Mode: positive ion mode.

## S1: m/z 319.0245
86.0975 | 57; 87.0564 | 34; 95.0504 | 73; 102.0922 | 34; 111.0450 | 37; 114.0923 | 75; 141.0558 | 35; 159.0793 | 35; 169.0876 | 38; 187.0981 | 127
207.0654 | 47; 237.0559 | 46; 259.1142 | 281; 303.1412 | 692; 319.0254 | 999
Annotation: Fragments with one fitting formula: 114.0923 C6H12NO+, 111.0450 C6H7O2+. tR 1.1 min.

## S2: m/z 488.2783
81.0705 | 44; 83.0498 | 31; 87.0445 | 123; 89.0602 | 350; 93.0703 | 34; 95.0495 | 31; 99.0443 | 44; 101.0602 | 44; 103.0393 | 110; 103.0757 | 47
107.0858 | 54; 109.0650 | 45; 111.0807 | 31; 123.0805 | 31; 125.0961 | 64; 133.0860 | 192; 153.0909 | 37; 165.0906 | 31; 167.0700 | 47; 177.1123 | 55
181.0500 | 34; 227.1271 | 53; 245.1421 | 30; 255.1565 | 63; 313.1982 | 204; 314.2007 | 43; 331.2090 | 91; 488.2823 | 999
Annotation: Fragments with one fitting formula: 111.0807 C7H11O+, 109.0650 C7H9O+, 107.0858 C8H11+, 103.0757 C5H11O2+, 103.0393 C4H7O3+, 101.0602 C5H9O2+, 99.0443 C5H7O2+, 95.0495 C6H7O+, 93.0703 C7H9+, 89.0602 C4H9O2+, 87.0445 C4H7O2+, 83.0498 C5H7O+, 81.0705 C6H9+. Formula candidates: C23H42N3O6S+ (96% of fragment height). tR 3.6 min.

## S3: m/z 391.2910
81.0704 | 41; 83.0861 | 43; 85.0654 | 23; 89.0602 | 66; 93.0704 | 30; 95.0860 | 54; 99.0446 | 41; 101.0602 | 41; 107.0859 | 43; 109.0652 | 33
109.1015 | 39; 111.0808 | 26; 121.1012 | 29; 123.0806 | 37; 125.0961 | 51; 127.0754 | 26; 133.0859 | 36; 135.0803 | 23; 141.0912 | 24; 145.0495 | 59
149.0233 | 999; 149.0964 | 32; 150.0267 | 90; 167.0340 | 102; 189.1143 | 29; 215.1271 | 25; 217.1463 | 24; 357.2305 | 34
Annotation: Fragments with one fitting formula: 95.0860 C7H11+, 89.0602 C4H9O2+. tR 3.9 min.

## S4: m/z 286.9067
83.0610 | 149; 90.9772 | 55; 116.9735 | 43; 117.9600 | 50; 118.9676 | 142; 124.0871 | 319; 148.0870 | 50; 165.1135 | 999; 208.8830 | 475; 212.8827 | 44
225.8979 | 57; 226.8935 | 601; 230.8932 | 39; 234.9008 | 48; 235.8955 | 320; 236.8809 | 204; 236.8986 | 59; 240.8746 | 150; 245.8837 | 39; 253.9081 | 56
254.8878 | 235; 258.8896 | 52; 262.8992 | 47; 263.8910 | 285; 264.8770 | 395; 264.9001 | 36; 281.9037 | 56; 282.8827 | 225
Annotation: Reads as inorganic or metal-containing ion. tR 7.8 min.

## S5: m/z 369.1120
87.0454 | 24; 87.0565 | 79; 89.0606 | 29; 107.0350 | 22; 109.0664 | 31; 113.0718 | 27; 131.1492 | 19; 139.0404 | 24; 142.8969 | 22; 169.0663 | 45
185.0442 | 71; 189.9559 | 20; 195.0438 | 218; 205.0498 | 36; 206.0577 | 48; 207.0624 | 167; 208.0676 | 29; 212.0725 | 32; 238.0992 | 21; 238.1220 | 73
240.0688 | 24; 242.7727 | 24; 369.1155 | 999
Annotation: Precursor loses C5H7NO3 to 240.0688. Fragments with one fitting formula: 113.0718 C5H9N2O+, 89.0606 C4H9O2+. tR 0.7 min.

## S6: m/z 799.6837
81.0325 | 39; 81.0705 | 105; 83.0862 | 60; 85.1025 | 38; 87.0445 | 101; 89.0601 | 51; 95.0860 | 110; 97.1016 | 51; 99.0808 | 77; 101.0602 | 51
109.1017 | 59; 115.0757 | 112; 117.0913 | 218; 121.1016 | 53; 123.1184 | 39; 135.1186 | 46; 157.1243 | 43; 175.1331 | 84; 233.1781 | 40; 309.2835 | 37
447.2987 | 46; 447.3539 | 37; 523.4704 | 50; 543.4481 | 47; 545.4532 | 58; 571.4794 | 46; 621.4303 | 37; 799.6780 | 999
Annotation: Fragments with one fitting formula: 121.1016 C9H13+, 117.0913 C6H13O2+, 115.0757 C6H11O2+, 109.1017 C8H13+, 101.0602 C5H9O2+, 99.0808 C6H11O+, 97.1016 C7H13+, 95.0860 C7H11+, 89.0601 C4H9O2+, 87.0445 C4H7O2+, 83.0862 C6H11+, 81.0705 C6H9+. tR 7.4 min.

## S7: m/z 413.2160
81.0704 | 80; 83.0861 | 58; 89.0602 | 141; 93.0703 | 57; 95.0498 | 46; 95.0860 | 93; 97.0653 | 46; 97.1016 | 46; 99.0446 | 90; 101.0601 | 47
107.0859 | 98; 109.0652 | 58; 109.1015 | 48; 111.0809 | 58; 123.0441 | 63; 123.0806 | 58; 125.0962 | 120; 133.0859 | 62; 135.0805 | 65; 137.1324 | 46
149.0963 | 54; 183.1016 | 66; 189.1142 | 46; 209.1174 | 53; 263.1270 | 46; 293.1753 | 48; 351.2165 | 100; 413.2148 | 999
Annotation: Formula candidates: C21H33O8+ (100% of fragment height). The first would be C21H32O8 as [M+H]+. Under C21H33O8+: assigned ions: 351.2165 C20H31O5+, 293.1753 C17H25O4+, 263.1270 C15H19O4+, 209.1174 C12H17O3+, 183.1016 C10H15O3+, 149.0963 C10H13O+, 137.1324 C10H17+, 135.0805 C9H11O+, 125.0962 C8H13O+, 123.0806 C8H11O+, 123.0441 C7H7O2+, 111.0809 C7H11O+, 109.1015 C8H13+, 109.0652 C7H9O+, 107.0859 C8H11+, 101.0601 C5H9O2+, 99.0446 C5H7O2+, 97.1016 C7H13+, 97.0653 C6H9O+, 95.0860 C7H11+, 95.0498 C6H7O+, 93.0703 C7H9+, 89.0602 C4H9O2+, 83.0861 C6H11+, 81.0704 C6H9+. tR 3.6 min.

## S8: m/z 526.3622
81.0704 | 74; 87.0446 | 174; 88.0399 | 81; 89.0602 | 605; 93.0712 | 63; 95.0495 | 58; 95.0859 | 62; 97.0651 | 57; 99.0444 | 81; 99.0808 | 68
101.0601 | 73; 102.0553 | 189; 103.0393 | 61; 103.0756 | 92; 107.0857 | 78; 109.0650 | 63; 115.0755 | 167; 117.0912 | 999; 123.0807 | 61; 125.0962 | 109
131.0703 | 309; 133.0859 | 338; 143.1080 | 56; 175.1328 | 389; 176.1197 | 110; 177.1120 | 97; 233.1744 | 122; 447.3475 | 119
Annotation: Fragments with one fitting formula: 123.0807 C8H11O+, 117.0912 C6H13O2+, 115.0755 C6H11O2+, 109.0650 C7H9O+, 107.0857 C8H11+, 103.0756 C5H11O2+, 103.0393 C4H7O3+, 102.0553 C4H8NO2+, 101.0601 C5H9O2+, 99.0808 C6H11O+, 99.0444 C5H7O2+, 97.0651 C6H9O+, 95.0859 C7H11+, 95.0495 C6H7O+, 89.0602 C4H9O2+, 88.0399 C3H6NO2+, 87.0446 C4H7O2+, 81.0704 C6H9+. tR 4.0 min.

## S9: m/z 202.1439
79.0548 | 79 [C6H7+]; 81.0704 | 100 [C6H9+]; 86.0606 | 288 [C4H8NO+]; 86.0970 | 429 [C5H12N+]; 88.0763 | 98 [C4H10NO+]; 93.0704 | 159 [C7H9+]; 97.0663 | 135; 99.0445 | 418 [C5H7O2+]; 100.0762 | 75 [C5H10NO+]; 102.0917 | 213 [C5H12NO+]
104.0713 | 77 [C4H10NO2+]; 109.0653 | 149 [C7H9O+]; 114.0918 | 101 [C6H12NO+]; 123.0808 | 98 [C8H11O+]; 123.1185 | 82; 125.0598 | 99 [C7H9O2+]; 132.1020 | 584 [C6H14NO2+]; 139.0754 | 155 [C8H11O2+]; 141.0912 | 106 [C8H13O2+]; 143.1179 | 165
156.1382 | 999 [C9H18NO+]; 157.1439 | 109; 158.1197 | 83; 167.0700 | 225; 184.0967 | 134; 185.0834 | 105; 186.1242 | 421; 202.1438 | 142 [precursor]
Annotation: Ion C10H20NO3+, likely [M+H]+ of C10H19NO3; structure open. tR 0.7 min.

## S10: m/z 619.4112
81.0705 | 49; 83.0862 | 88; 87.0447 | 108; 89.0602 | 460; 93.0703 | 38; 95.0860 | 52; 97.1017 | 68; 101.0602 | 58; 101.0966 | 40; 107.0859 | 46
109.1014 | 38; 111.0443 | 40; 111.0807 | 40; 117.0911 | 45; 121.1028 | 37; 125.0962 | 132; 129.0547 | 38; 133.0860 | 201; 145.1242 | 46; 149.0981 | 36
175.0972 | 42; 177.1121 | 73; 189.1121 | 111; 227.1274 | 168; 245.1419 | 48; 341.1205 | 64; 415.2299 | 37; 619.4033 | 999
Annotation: Fragments with one fitting formula: 111.0807 C7H11O+, 111.0443 C6H7O2+, 109.1014 C8H13+, 107.0859 C8H11+, 101.0966 C6H13O+, 101.0602 C5H9O2+, 97.1017 C7H13+, 95.0860 C7H11+, 93.0703 C7H9+, 89.0602 C4H9O2+, 87.0447 C4H7O2+, 83.0862 C6H11+, 81.0705 C6H9+. tR 4.8 min.

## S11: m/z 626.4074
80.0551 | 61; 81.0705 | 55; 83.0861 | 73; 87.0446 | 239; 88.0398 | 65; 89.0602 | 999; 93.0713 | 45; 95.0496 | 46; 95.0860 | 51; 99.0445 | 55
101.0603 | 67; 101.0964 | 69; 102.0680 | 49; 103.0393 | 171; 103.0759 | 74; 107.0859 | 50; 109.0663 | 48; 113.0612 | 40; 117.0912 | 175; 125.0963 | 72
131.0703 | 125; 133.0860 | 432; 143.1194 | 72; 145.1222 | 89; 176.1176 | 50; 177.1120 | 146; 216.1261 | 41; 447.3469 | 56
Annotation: Fragments with one fitting formula: 125.0963 C8H13O+, 103.0759 C5H11O2+, 103.0393 C4H7O3+, 101.0964 C6H13O+, 101.0603 C5H9O2+, 99.0445 C5H7O2+, 95.0860 C7H11+, 89.0602 C4H9O2+, 88.0398 C3H6NO2+, 87.0446 C4H7O2+, 83.0861 C6H11+, 81.0705 C6H9+. Formula candidates: C30H60NO12+ (93% of fragment height). tR 4.2 min.

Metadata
Organism or sample type: Homo sapiens
MS platform: Q Exactive
Study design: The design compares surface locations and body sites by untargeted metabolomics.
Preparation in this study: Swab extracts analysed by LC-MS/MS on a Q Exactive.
Material: skin swab
Area: right
Project: MS Human habitat Group 3
Keywords: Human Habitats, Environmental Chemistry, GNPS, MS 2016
